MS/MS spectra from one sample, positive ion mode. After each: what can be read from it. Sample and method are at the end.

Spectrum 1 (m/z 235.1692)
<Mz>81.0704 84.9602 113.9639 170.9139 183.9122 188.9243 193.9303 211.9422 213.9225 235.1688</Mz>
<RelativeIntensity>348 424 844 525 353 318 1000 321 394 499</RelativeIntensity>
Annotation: Tentative composition C15H23O2+. A better scan would help confirm this. Some main peaks are unassigned, so the spectrum may be mixed. Eluted at 7.1 min.

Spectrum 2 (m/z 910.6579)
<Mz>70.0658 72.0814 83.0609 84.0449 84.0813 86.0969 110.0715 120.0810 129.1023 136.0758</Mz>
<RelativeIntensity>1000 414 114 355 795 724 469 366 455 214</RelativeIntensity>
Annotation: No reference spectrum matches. Formula: undetermined. Fragments with one fitting formula: 120.0810 C8H10N+, 110.0715 C5H8N3+, 86.0969 C5H12N+, 84.0813 C5H10N+, 84.0449 C4H6NO+, 83.0609 C4H7N2+, 72.0814 C4H10N+, 70.0658 C4H8N+. Eluted at 6.2 min.

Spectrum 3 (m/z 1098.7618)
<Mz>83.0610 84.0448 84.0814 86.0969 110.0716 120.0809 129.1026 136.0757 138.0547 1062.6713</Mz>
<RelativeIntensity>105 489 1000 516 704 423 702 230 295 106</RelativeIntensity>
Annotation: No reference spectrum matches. Formula: undetermined. Fragments with one fitting formula: 129.1026 C6H13N2O+, 120.0809 C8H10N+, 110.0716 C5H8N3+, 86.0969 C5H12N+, 84.0814 C5H10N+, 84.0448 C4H6NO+, 83.0610 C4H7N2+. Eluted at 6.3 min.

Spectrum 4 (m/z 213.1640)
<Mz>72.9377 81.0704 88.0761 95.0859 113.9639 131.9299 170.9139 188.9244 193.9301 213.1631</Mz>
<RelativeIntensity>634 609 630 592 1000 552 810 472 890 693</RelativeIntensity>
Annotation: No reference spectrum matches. Formula: undetermined. Fragments with one fitting formula: 95.0859 C7H11+, 81.0704 C6H9+. Eluted at 6.8 min.

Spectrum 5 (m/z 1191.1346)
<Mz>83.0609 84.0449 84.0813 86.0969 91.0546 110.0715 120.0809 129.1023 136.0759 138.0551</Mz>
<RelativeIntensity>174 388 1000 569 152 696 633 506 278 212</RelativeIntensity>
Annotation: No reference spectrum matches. Formula: undetermined. Fragments with one fitting formula: 120.0809 C8H10N+, 110.0715 C5H8N3+, 91.0546 C7H7+, 86.0969 C5H12N+, 84.0813 C5H10N+, 84.0449 C4H6NO+, 83.0609 C4H7N2+. Eluted at 6.2 min.

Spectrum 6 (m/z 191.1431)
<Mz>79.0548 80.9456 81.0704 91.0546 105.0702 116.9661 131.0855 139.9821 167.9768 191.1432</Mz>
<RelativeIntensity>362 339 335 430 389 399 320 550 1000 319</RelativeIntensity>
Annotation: Tentative composition C13H19O+. Eluted at 7.0 min.
Assigned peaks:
  191.1432 precursor
  131.0855 C10H11+ (loss of C3H8O)
  105.0702 C8H9+ (loss of C5H10O)
  91.0546 C7H7+
  81.0704 C6H9+
  79.0548 C6H7+

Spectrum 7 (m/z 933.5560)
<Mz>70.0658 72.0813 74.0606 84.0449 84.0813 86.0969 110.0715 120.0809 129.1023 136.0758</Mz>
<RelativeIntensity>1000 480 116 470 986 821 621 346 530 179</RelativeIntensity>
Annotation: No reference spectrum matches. Formula: undetermined. Fragments with one fitting formula: 120.0809 C8H10N+, 110.0715 C5H8N3+, 86.0969 C5H12N+, 84.0813 C5H10N+, 84.0449 C4H6NO+, 74.0606 C3H8NO+, 72.0813 C4H10N+, 70.0658 C4H8N+. Eluted at 6.2 min.

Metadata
Sample origin: Mus musculus
Acquired on: Q Exactive
Preparation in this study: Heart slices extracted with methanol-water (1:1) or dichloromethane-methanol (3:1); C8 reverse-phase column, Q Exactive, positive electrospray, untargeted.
This injection: method: C8 column, positive mode, Q Exactive; material: heart slices
Data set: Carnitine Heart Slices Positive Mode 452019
